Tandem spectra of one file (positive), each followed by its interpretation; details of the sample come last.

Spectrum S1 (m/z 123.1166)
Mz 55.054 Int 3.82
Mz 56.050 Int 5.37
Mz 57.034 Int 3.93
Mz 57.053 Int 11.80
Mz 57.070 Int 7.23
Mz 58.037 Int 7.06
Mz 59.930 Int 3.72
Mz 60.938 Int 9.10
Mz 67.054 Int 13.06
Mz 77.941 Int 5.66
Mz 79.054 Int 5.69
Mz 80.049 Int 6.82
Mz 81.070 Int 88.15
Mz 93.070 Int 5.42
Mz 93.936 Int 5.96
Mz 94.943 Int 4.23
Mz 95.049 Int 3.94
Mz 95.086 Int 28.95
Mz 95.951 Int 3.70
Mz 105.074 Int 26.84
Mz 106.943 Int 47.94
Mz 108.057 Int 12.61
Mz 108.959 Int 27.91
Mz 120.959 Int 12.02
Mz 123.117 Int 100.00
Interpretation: The ion is C9H15+. Elutes at 1111 s.

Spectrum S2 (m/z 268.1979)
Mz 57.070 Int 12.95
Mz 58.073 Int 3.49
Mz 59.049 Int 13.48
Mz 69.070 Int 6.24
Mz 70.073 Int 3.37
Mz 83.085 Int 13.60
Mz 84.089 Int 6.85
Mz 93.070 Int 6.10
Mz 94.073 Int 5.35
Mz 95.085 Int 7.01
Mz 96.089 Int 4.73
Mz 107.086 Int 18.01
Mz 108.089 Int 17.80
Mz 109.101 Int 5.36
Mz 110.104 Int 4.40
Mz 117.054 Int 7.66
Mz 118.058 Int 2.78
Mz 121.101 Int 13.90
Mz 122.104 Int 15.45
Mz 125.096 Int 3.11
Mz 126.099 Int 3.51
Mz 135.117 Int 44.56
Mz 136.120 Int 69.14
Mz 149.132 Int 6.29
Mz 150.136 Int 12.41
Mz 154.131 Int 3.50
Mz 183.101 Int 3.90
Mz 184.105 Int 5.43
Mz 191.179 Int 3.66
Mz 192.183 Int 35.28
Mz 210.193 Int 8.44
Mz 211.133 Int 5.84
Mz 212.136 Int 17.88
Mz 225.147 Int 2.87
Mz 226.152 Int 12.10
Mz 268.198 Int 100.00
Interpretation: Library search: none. No confident formula. Precursor loses C3H6 to 226.152, C4H8 to 212.136. By mass alone: 83.085 C6H11+, 69.070 C5H9+, 59.049 C3H7O+, 57.070 C4H9+. Elutes at 1112 s.

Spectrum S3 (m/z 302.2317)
Mz 57.070 Int 13.63 C4H9+
Mz 59.049 Int 17.46 C3H7O+
Mz 67.054 Int 7.29 C5H7+
Mz 69.070 Int 16.31 C5H9+
Mz 71.085 Int 5.47 C5H11+
Mz 73.882 Int 4.85
Mz 81.070 Int 6.65 C6H9+
Mz 83.085 Int 21.60 C6H11+
Mz 85.065 Int 6.19 C5H9O+
Mz 93.070 Int 6.72 C7H9+
Mz 95.086 Int 100.00 C7H11+
Mz 97.065 Int 24.61 C6H9O+
Mz 107.086 Int 27.91 C8H11+ loss of C8H21NO4
Mz 109.101 Int 50.30 C8H13+ loss of C8H19NO4
Mz 121.101 Int 23.65 C9H13+ loss of C7H19NO4
Mz 125.096 Int 13.11 C8H13O+ loss of C8H19NO3
Mz 135.117 Int 98.09 C10H15+ loss of C6H17NO4
Mz 149.133 Int 12.11 C11H17+ loss of C5H15NO4
Mz 151.148 Int 6.70 C11H19+ loss of C5H13NO4
Mz 153.127 Int 52.83 C10H17O+ loss of C6H15NO3
Mz 191.179 Int 11.79 C14H23+ loss of C2H9NO4
Mz 209.190 Int 11.04 C14H25O+ loss of C2H7NO3
Interpretation: Ion formula probably C16H32NO4+. This scan alone may not settle the call. Elutes at 1112 s.

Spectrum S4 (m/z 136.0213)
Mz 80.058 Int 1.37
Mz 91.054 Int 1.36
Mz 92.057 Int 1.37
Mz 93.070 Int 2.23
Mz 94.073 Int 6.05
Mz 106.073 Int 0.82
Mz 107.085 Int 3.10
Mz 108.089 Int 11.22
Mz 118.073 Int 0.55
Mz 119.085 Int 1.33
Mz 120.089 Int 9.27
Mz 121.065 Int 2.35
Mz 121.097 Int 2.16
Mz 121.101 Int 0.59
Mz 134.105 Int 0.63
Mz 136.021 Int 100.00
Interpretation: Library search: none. No confident formula. Elutes at 1113 s.

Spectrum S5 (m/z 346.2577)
Mz 57.070 Int 9.67 C4H9+
Mz 59.049 Int 9.08 C3H7O+
Mz 69.070 Int 9.21 C5H9+
Mz 83.086 Int 20.39 C6H11+
Mz 93.070 Int 6.73 C7H9+
Mz 95.086 Int 48.97 C7H11+
Mz 97.065 Int 11.22 C6H9O+
Mz 103.039 Int 8.08 C4H7O3+
Mz 107.085 Int 17.65 C8H11+
Mz 109.101 Int 32.79 C8H13+
Mz 121.049 Int 20.59 C4H9O4+
Mz 121.101 Int 22.71 C9H13+
Mz 125.096 Int 7.76 C8H13O+
Mz 135.117 Int 100.00 C10H15+
Mz 138.076 Int 5.14
Mz 149.132 Int 11.80 C11H17+ loss of C7H19NO5
Mz 151.148 Int 5.12 C11H19+ loss of C7H17NO5
Mz 153.127 Int 35.06 C10H17O+ loss of C8H19NO4
Mz 191.179 Int 18.23
Mz 209.190 Int 9.75 C14H25O+ loss of C4H11NO4
Interpretation: Ion C18H36NO5+, likely [M+NH4]+ of C18H32O5; structure open. Elutes at 1116 s.

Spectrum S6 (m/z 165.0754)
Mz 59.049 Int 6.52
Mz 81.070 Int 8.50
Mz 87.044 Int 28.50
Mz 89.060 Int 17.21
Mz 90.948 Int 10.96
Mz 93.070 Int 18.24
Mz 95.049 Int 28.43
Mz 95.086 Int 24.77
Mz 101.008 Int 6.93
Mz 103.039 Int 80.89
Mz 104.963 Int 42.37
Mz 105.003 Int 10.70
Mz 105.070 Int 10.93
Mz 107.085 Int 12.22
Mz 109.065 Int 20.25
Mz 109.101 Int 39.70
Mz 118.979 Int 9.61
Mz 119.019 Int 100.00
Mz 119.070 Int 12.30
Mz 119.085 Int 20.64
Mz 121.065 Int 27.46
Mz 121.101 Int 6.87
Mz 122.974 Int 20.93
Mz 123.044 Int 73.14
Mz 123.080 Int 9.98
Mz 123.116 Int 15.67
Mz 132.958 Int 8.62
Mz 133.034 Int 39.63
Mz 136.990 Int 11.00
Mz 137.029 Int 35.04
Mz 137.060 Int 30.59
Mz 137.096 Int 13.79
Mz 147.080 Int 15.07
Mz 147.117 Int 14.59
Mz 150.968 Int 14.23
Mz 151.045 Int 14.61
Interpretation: Ion C6H13O5+, likely [M+H]+ of C6H12O5; structure open. Elutes at 1122 s.

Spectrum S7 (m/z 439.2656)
Mz 229.068 Int 46.53 C8H14NaO6+
Mz 231.084 Int 100.00 C8H16NaO6+
Mz 421.255 Int 18.05 C22H38NaO6+ loss of H2O
Mz 439.266 Int 73.05 C22H40NaO7+ precursor
Interpretation: Ion formula probably C22H40NaO7+. Elutes at 1123 s.

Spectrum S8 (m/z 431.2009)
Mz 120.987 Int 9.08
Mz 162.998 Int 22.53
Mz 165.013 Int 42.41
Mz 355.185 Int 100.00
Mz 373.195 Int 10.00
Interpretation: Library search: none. Tentative formulas, best first: C21H36O5PS+ 0.09. Elutes at 1125 s.

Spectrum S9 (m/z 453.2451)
Mz 135.117 Int 7.48 C10H15+
Mz 143.031 Int 100.00 C4H8NaO4+
Mz 333.203 Int 22.96 C18H30NaO4+ loss of C4H8O4
Mz 453.247 Int 11.32 C22H38NaO8+ precursor
Interpretation: Ion C22H38NaO8+, likely [M+Na]+ of C22H38O8; structure open. Another ion of the same compound would help confirm this. Elutes at 1133 s.

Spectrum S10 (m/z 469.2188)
Mz 80.948 Int 0.88
Mz 81.070 Int 1.27 C6H9+
Mz 95.086 Int 0.97 C7H11+
Mz 96.990 Int 3.50 C2H2NaO3+
Mz 109.101 Int 1.29 C8H13+
Mz 111.042 Int 1.45 C4H8NaO2+
Mz 123.117 Int 0.86 C9H15+
Mz 125.021 Int 0.81 C4H6NaO3+
Mz 126.029 Int 9.41
Mz 136.888 Int 0.75
Mz 141.016 Int 9.41 C4H6NaO4+
Mz 151.856 Int 0.76
Mz 156.039 Int 1.61
Mz 158.019 Int 1.36
Mz 169.047 Int 2.30 C6H10NaO4+
Mz 177.164 Int 0.76 C13H21+
Mz 185.042 Int 6.41 C6H10NaO5+
Mz 187.148 Int 0.87 C14H19+
Mz 210.965 Int 1.57
Mz 213.074 Int 1.08 C8H14NaO5+
Mz 219.138 Int 0.87 C14H19O2+
Mz 227.089 Int 5.38 C9H16NaO5+
Mz 229.120 Int 1.76 C13H18NaO2+
Mz 232.255 Int 0.76
Mz 233.153 Int 1.96 C15H21O2+
Mz 237.239 Int 0.80
Mz 245.115 Int 1.13 C13H18NaO3+
Mz 333.130 Int 1.75 C16H22NaO6+ loss of C9H12O
Mz 333.688 Int 0.88
Mz 343.131 Int 1.84
Mz 357.076 Int 0.99
Mz 409.270 Int 0.76
Mz 445.382 Int 0.77
Mz 451.281 Int 1.96
Mz 451.318 Int 1.63
Mz 469.220 Int 100.00 C25H34NaO7+ precursor
Interpretation: Ion C25H34NaO7+, likely [M+Na]+ of C25H34O7; structure open. Elutes at 1191 s.

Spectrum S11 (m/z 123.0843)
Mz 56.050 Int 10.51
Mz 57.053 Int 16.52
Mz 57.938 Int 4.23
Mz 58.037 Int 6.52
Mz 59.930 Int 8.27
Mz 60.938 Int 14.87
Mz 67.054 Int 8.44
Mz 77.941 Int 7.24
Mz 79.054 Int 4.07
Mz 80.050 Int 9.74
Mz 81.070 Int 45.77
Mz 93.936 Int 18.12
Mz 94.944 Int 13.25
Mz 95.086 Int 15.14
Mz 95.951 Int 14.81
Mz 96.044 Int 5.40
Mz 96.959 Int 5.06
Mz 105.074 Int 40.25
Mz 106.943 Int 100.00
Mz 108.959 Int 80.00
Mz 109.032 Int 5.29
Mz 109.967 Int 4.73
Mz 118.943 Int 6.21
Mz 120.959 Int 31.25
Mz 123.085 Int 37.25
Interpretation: Reads as inorganic or metal-containing ion. This scan alone may not settle the call. Elutes at 1192 s.

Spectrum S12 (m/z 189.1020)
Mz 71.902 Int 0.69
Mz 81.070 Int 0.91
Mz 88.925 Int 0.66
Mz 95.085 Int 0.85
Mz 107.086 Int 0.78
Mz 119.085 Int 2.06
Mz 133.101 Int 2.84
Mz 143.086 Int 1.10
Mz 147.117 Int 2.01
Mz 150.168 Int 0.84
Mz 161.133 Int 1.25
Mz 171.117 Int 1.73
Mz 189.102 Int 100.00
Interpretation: Ion formula probably C11H13N2O+. This scan alone may not settle the call. Elutes at 1201 s.

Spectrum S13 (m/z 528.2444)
Mz 55.054 Int 15.80 C4H7+
Mz 57.070 Int 46.56 C4H9+
Mz 69.070 Int 83.69 C5H9+
Mz 71.086 Int 26.37 C5H11+
Mz 81.070 Int 7.34 C6H9+
Mz 83.086 Int 97.95 C6H11+
Mz 85.101 Int 13.07 C6H13+
Mz 89.060 Int 4.58
Mz 95.049 Int 9.92 C6H7O+
Mz 95.086 Int 6.21 C7H11+
Mz 97.101 Int 92.77 C7H13+
Mz 109.101 Int 5.08 C8H13+
Mz 111.117 Int 73.83 C8H15+
Mz 125.132 Int 28.76 C9H17+
Mz 139.148 Int 11.65 C10H19+
Mz 193.195 Int 5.45 C14H25+
Mz 195.211 Int 8.86 C14H27+
Mz 240.028 Int 100.00 C11H12O2S2+•
Mz 278.034 Int 4.46
Mz 311.125 Int 6.45
Interpretation: Ion formula probably C26H42NO6S2+. Elutes at 1221 s.

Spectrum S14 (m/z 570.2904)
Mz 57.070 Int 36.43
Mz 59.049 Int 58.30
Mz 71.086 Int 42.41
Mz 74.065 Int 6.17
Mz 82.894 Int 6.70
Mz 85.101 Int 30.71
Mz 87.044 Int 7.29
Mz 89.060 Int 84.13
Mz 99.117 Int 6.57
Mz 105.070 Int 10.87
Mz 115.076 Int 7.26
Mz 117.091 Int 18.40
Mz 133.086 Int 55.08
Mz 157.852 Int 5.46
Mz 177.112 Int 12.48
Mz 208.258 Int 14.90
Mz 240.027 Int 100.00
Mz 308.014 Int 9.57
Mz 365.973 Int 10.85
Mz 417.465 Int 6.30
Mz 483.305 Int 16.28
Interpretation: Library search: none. No confident formula. By mass alone: 133.086 C6H13O3+, 117.091 C6H13O2+, 115.076 C6H11O2+, 105.070 C8H9+, 99.117 C7H15+, 89.060 C4H9O2+, 87.044 C4H7O2+, 85.101 C6H13+, 71.086 C5H11+, 59.049 C3H7O+, 57.070 C4H9+. Often a marker: 133.086 (polyethylene glycol unit), 89.060 (polyethylene glycol unit); isomers are possible. Elutes at 1228 s.

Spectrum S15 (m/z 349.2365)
Mz 91.054 Int 100.00 C7H7+ benzyl/tropylium
Mz 349.234 Int 4.16 C21H33O4+ precursor
Interpretation: [M+H]+ of C21H32O4, probably Benzyloctyl adipate, CCCCC(CC)COC(=O)CCCCC(=O)OCc1ccccc1. Class: Benzene and substituted derivatives. Elutes at 1236 s.
Ranked candidates for C21H32O4 [M+H]+: Benzyloctyl adipate, CCCCC(CC)COC(=O)CCCCC(=O)OCc1ccccc1 (75%); 6-O-benzyl 1-O-octyl hexanedioate, CCCCCCCCOC(=O)CCCCC(=O)OCc1ccccc1 (15%); none of these (10%)

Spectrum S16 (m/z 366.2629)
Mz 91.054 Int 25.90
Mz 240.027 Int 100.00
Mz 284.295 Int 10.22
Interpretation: Ion formula probably C21H36NO4+. Another ion of the same compound would help confirm this. Some main peaks are unassigned, so the spectrum may be mixed. Elutes at 1238 s.

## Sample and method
Mass spectrometer: Q Exactive HF
Setting: river, Luxembourg monitoring
Material: river surface water
Extract: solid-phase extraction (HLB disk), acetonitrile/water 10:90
Method: LC-HRMS Q Exactive HF, positive mode
Study: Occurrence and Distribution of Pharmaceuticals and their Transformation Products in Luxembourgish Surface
